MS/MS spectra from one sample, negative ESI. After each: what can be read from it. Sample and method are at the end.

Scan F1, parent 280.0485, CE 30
low abundance [≤ 10 %]: 59.0131	75.0076 [C2H3O3-]	120.9956 [C3H5O3S-]	136.9941	154.0188 [C3H8NO4S-]	192.0374	200.0960	222.0447 [C7H12NO5S-] | less abundant [10–50 %]: 79.9576	176.0415	250.0379 [C8H12NO6S-] | abundant [> 50 %]: 61.9902	80.9640 [HO3S-]	280.0495 [C9H14NO7S- (precursor)]
Annotation: Ion formula probably C9H14NO7S-. RT 3.8 min.

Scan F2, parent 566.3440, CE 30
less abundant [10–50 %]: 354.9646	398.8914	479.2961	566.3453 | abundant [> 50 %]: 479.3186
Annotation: Ion formula probably C27H53NO9P-. The spectrum may be mixed. RT 3.8 min.

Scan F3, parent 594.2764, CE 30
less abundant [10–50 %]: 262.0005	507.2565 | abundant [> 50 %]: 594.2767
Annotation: Ion formula probably C28H46NNaO9P-. This ion alone may not settle the call. RT 3.8 min.

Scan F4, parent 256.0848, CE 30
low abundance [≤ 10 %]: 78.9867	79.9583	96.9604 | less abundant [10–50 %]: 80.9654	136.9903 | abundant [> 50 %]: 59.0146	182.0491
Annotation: Fragments with one fitting formula: 59.0146 C2H3O2-. Formula candidates: C8H18NO6S- (score 0.48, explains 100%). RT 3.8 min.

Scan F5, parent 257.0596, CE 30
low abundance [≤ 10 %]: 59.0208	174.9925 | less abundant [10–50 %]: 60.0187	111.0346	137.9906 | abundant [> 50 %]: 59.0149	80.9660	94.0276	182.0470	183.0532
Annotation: Formula candidates: C10H13N2O4S- (score 0.64, explains 72%). Top candidate: [M-H]- of C10H14N2O4S. If C10H13N2O4S-: assigned ions: 182.0470 C8H8NO4-, 80.9660 HO3S-, 59.0149 C2H3O2-. The spectrum may be mixed. RT 3.8 min.

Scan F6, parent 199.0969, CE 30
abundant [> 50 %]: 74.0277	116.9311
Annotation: Ion formula probably C10H15O4-. This scan alone may not settle the call. Some main peaks are unassigned, so the spectrum may be mixed. The spectrum may be mixed. RT 3.8 min.

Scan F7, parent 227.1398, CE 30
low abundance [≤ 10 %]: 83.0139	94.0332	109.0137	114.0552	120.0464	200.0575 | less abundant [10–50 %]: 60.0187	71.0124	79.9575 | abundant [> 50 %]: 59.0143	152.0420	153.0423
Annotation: Fragments with one fitting formula: 71.0124 C3H3O2-, 59.0143 C2H3O2-. The spectrum may be mixed. RT 3.9 min.

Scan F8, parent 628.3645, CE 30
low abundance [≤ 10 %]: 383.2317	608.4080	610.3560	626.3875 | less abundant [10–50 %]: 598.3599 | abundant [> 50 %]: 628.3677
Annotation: Losses from the precursor: H2O to 610.3560. Formula candidates: C32H54NO11- (score 0.40, explains 78%); C39H50NO6- (score 0.34, explains 78%). RT 3.9 min.

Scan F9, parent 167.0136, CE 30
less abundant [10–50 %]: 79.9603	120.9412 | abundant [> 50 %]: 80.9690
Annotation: Ion formula probably C3H7N2O4S-. Some main peaks are unassigned, so the spectrum may be mixed. RT 4.0 min.

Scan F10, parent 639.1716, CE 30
low abundance [≤ 10 %]: 61.9911 | less abundant [10–50 %]: 519.1742	621.3276 | abundant [> 50 %]: 492.1778	579.1441 [C30H27O12-]
Annotation: Ion formula probably C32H31O14-. RT 4.0 min.

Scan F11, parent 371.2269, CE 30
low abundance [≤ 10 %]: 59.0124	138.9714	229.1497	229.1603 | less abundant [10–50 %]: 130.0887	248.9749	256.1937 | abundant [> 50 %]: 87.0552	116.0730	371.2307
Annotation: Fragments with one fitting formula: 87.0552 C3H7N2O-, 59.0124 C2H3O2-. RT 4.1 min.

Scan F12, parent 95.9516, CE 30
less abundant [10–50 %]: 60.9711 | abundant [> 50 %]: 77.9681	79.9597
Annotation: Reads as inorganic or metal-containing ion. RT 4.2 min.

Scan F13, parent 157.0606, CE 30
low abundance [≤ 10 %]: 97.9326 | abundant [> 50 %]: 59.0136 [C2H3O2-]
Annotation: Likely formula C6H10N2O3 ([M-H]-, ion C6H9N2O3-). This scan alone may not settle the call. The spectrum may be mixed. RT 4.2 min.

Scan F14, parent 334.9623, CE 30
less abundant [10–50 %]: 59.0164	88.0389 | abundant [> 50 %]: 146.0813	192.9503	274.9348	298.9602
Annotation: Fragments with one fitting formula: 88.0389 C3H6NO2-. The spectrum may be mixed. RT 4.3 min.

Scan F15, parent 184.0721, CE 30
low abundance [≤ 10 %]: 58.0303 [C2H4NO-]	59.0128 [C2H3O2-]	59.0201	82.0259 | less abundant [10–50 %]: 74.0251 [C2H4NO2-]	113.0715 [C5H9N2O-] | abundant [> 50 %]: 41.9991 [CNO-]
Annotation: Ion formula probably C7H10N3O3-. Class: Carboxylic acids and derivatives. RT 4.3 min.
Ranked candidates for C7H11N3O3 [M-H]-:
  N#CCCC(N)C(=O)NCC(=O)O (in silico) 10%
  NC1=NC(C(=O)NCC(=O)O)CC1 (in silico) 3%
  not listed 87%

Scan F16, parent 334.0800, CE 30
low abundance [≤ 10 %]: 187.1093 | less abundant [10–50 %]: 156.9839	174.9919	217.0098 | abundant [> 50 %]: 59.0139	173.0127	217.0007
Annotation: Fragments with one fitting formula: 59.0139 C2H3O2-. Formula candidates: C11H17N3O7P- (score 0.45, explains 100%). RT 4.4 min.

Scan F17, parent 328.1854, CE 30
less abundant [10–50 %]: 130.0825 | abundant [> 50 %]: 127.0878 [C6H11N2O-]	183.1493 [C10H19N2O-]
Annotation: Ion formula probably C15H26N3O5-. This ion alone may not settle the call. RT 4.4 min.

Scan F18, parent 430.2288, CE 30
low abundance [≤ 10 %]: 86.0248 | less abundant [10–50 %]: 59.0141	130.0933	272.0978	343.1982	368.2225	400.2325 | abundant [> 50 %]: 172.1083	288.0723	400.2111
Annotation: Fragments with one fitting formula: 86.0248 C3H4NO2-, 59.0141 C2H3O2-. The spectrum may be mixed. RT 4.4 min.

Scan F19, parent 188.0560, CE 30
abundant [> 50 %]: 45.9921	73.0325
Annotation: The ion is C7H10NO5-. This ion alone may not settle the call. Some main peaks are unassigned, so the spectrum may be mixed. RT 4.5 min.

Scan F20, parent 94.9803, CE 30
low abundance [≤ 10 %]: 59.9684	75.9600 | abundant [> 50 %]: 76.9701 [CHO2S-]
Annotation: The ion is CH3O3S-. This scan alone may not settle the call. RT 4.5 min.
Ranked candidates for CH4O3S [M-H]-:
  Methanesulfonic acid, CS(=O)(=O)O 11%
  hydroxymethanesulfinic acid, O=S(O)CO 3%
  sulfanylmethanetriol, OC(O)(O)S 3%
  not listed 83%

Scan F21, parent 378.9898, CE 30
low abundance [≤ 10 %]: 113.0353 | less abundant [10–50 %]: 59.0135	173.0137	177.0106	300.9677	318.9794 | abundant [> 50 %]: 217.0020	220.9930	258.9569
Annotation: Reads as inorganic or metal-containing ion. This scan alone may not settle the call. RT 4.5 min.

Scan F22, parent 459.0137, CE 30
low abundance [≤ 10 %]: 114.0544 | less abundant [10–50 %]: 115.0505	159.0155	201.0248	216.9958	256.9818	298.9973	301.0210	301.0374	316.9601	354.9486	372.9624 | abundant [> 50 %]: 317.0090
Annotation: Formula candidates: C13H18ClN2O10P2- (score 0.12, explains 100%). RT 4.5 min.

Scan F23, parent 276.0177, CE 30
low abundance [≤ 10 %]: 159.0148 | less abundant [10–50 %]: 122.0394	197.9598 | abundant [> 50 %]: 59.0142 [C2H3O2-]	73.0297 [C3H5O2-]	135.0450 [C8H7O2-]	196.0620 [C9H10NO4-]
Annotation: Likely formula C9H11NO7S ([M-H]-, ion C9H10NO7S-). This scan alone may not settle the call. RT 4.5 min.

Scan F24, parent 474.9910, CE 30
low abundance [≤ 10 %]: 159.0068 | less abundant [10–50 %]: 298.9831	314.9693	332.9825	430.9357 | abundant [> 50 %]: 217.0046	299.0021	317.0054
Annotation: Unknown. RT 4.5 min.

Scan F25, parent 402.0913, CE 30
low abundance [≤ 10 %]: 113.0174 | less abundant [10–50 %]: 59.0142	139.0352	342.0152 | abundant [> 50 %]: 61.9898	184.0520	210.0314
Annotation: Fragments with one fitting formula: 59.0142 C2H3O2-. Formula candidates: C16H18F2N3O5S- (score 0.12, explains 100%). RT 4.6 min.

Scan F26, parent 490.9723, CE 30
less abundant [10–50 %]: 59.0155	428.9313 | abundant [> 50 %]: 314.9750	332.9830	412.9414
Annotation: Formula candidates: C12H12O19P- (score 0.14, explains 83%). RT 4.6 min.

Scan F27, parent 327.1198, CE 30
low abundance [≤ 10 %]: 87.0104 | less abundant [10–50 %]: 61.9896 | abundant [> 50 %]: 154.0189 [C3H8NO4S-]
Annotation: Ion formula probably C11H23N2O7S-. This ion alone may not settle the call. The spectrum may be mixed. RT 4.7 min.

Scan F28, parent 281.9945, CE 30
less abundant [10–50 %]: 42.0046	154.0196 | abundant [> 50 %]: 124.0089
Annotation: Ion formula probably C7H10NO7P2-. RT 4.7 min.

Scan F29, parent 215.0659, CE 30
less abundant [10–50 %]: 56.0491 [C3H6N-]	57.0325	66.0354 [C4H4N-]	128.0393 | abundant [> 50 %]: 59.0150 [C2H3O2-]	74.0247 [C2H4NO2-]	82.0284 [C4H4NO-]	84.0477	87.0084 [C3H3O3-]	100.0398 [C4H6NO2-]
Annotation: Ion formula probably C8H11N2O5-. RT 4.7 min.

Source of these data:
Mass spectrometer: ABI Sciex 6600 TripleTOF
Run type: pooled QC
Method: HILIC, negative mode
Run details: chromatography: HILIC; ACQUITY UPLC BEH Amide (100 x 2.1mm,1.7um); material: Holobiont; sample source: holobiont
Data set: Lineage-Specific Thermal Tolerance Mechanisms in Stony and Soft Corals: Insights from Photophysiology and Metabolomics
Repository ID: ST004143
